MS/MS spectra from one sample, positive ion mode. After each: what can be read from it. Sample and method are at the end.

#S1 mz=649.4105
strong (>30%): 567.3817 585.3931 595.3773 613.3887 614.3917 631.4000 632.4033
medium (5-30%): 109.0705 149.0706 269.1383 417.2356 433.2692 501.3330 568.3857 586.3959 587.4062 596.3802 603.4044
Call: Ion formula probably C40H57O7+. (p = 0.76). Elutes at 375 s.
Peak formulas, by exact mass: 269.1383: C14H21O5+; 567.3817: C39H51O3+ (loss of CH6O4); 585.3931: C39H53O4+ (loss of CH2O2 + H2O); 595.3773: C40H51O4+ (loss of 3 H2O); 603.4044: C39H55O5+ (loss of CH2O2); 613.3887: C40H53O5+ (loss of 2 H2O); 631.4000: C40H55O6+ (loss of H2O)

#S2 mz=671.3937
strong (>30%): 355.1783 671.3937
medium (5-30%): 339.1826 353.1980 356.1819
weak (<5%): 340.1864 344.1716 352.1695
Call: Ion formula probably C40H56NaO7+. Another ion of the same compound would help confirm this. Elutes at 375 s.

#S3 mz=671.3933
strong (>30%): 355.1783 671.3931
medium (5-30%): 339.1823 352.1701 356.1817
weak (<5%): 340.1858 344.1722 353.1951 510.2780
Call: Ion formula probably C40H56NaO7+. Another ion of the same compound would help confirm this. Elutes at 376 s.

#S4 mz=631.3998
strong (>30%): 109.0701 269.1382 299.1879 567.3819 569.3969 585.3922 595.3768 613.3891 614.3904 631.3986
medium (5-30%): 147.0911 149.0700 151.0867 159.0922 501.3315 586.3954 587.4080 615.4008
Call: Ion formula probably C40H55O6+. Another ion of the same compound would help confirm this. Elutes at 377 s.

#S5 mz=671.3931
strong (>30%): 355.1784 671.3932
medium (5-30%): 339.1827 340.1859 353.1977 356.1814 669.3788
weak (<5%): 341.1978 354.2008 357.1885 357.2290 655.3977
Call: Ion formula probably C40H56NaO7+. Another ion of the same compound would help confirm this. Elutes at 378 s.

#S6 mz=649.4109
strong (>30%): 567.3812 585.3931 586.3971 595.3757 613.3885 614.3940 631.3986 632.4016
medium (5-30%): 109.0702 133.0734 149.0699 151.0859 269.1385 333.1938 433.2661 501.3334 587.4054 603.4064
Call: Ion formula probably C40H57O7+. Elutes at 380 s.

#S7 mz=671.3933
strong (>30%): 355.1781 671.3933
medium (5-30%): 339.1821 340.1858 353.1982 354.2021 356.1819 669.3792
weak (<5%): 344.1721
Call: Ion formula probably C40H56NaO7+. Another ion of the same compound would help confirm this. Elutes at 380 s.

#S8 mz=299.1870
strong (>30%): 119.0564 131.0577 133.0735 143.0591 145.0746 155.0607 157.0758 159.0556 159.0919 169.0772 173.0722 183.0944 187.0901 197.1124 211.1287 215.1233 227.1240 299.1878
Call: By mass alone: 157.0758 C10H9N2+, 155.0607 C10H7N2+. Formula: undetermined. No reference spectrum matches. Elutes at 380 s.

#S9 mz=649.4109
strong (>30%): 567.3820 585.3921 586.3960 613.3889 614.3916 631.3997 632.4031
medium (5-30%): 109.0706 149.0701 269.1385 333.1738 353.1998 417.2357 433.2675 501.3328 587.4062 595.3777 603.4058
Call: Ion formula probably C40H57O7+. Elutes at 381 s.

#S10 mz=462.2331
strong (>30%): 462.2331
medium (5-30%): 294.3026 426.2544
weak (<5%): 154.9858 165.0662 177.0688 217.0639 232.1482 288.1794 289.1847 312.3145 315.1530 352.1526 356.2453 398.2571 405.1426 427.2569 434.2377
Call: Losses from the precursor: CO to 434.2377, HCl to 426.2544. Formula: undetermined. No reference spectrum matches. Elutes at 382 s.

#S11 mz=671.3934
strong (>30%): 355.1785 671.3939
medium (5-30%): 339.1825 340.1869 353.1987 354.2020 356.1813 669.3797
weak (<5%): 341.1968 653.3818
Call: Ion formula probably C40H56NaO7+. Another ion of the same compound would help confirm this. Elutes at 383 s.

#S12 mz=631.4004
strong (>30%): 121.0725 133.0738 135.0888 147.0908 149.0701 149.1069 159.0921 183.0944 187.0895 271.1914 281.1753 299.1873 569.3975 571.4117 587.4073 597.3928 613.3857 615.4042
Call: Ion formula probably C40H55O6+. Another ion of the same compound would help confirm this. Some main peaks are unassigned, so the spectrum may be mixed. Elutes at 383 s.

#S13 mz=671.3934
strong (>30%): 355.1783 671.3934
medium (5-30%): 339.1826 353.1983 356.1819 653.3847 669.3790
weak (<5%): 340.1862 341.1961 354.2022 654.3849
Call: Ion formula probably C40H56NaO7+. Another ion of the same compound would help confirm this. Elutes at 384 s.

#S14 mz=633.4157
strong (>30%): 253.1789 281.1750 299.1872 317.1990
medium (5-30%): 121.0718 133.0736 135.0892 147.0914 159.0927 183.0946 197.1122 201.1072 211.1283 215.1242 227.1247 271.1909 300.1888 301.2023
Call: Ion formula C40H57O6+; adduct and structure open. Another ion of the same compound would help confirm this. Some main peaks are unassigned, so the spectrum may be mixed. Elutes at 386 s.

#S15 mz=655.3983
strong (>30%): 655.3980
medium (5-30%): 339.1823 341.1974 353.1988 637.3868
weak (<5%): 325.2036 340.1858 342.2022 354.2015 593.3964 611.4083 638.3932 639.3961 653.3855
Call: Ion C40H56NaO6+, likely [M+Na]+ of C40H56O6; structure open. Elutes at 386 s.

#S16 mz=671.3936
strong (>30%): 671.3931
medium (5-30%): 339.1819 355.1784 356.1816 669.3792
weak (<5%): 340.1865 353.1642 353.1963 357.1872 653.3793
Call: Ion formula probably C40H56NaO7+. Another ion of the same compound would help confirm this. Elutes at 388 s.

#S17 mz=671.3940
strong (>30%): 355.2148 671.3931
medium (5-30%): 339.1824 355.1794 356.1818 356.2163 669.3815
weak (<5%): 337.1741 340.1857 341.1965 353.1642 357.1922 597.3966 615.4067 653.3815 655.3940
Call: Ion formula probably C40H56NaO7+. Another ion of the same compound would help confirm this. Elutes at 394 s.

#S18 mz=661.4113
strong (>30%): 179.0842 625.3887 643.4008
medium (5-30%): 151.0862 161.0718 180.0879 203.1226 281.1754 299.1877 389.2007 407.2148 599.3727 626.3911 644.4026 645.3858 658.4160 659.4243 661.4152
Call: Losses from the precursor: H2O to 643.4008, 2 H2O to 625.3887. By mass alone: 151.0862 C8H11N2O+. Formula: undetermined. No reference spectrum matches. Elutes at 400 s.

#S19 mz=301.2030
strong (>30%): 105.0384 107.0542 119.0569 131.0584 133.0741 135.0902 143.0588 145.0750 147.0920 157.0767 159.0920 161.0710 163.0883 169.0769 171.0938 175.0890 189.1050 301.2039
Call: Formula: undetermined. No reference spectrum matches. Elutes at 400 s.

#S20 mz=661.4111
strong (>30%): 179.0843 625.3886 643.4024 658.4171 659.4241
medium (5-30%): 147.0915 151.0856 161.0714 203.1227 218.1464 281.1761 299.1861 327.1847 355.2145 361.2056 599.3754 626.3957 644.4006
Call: Ion formula probably C41H57O7+. Elutes at 401 s.

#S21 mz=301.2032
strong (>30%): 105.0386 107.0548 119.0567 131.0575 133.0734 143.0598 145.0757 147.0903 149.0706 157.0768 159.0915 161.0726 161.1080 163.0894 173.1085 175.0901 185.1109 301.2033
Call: By mass alone: 145.0757 C9H9N2+. Formula: undetermined. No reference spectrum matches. Elutes at 402 s.

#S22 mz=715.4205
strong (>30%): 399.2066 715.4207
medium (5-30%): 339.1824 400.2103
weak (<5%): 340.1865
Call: Ion formula probably C42H60NaO8+. Another ion of the same compound would help confirm this. Elutes at 403 s.

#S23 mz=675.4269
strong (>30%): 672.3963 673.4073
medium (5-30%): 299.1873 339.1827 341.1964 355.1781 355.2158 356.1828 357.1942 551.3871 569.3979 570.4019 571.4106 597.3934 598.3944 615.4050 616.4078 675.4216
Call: Ion formula probably C42H59O7+. Elutes at 403 s.

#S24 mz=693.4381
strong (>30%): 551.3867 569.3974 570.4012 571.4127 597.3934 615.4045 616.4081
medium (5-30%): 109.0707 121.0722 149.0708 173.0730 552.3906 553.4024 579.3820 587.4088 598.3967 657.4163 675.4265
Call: Ion formula probably C42H61O8+. (p = 0.59). Elutes at 404 s.
Chance of each structure for C42H60O8 [M+H]+: CC(=O)OC1CC(C)=CCCC(C)CC(=O)CC23C(=O)OC(C1C(C)C)C2CC(C)=C1CCC2=CCCC(C)(OC2=O)C(O)CCC(C)=CC13: 0.22; other: 0.78
Peak formulas, by exact mass: 551.3867: C39H51O2+; 553.4024: C39H53O2+; 569.3974: C39H53O3+; 571.4127: C39H55O3+; 579.3820: C40H51O3+; 587.4088: C39H55O4+; 597.3934: C40H53O4+ (loss of C2H8O4); 615.4045: C40H55O5+ (loss of C2H6O3); 657.4163: C42H57O6+ (loss of 2 H2O); 675.4265: C42H59O7+ (loss of H2O)

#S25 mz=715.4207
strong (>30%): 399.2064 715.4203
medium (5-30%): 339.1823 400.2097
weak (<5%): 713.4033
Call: Ion formula probably C42H60NaO8+. Another ion of the same compound would help confirm this. Elutes at 404 s.

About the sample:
Sample origin: Sarcophyton glaucum
MS platform: maXis
Preparation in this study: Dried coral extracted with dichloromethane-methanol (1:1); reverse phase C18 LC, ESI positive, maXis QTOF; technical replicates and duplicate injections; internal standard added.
Setting: Short Drop-Off
Latitude and longitude as deposited: 7.27 N, 134.53 E
Material: soft coral crude extract
Extract: dichloromethane-methanol (1:1)
Strain: S. glaucum clade F
Method: C18 reverse phase, ESI positive, maXis
Dataset: Sarcophyton coral samples from Palau
Tags: Sarcophyton, cembrane, cembranoid, terpene, diterpene, Palau
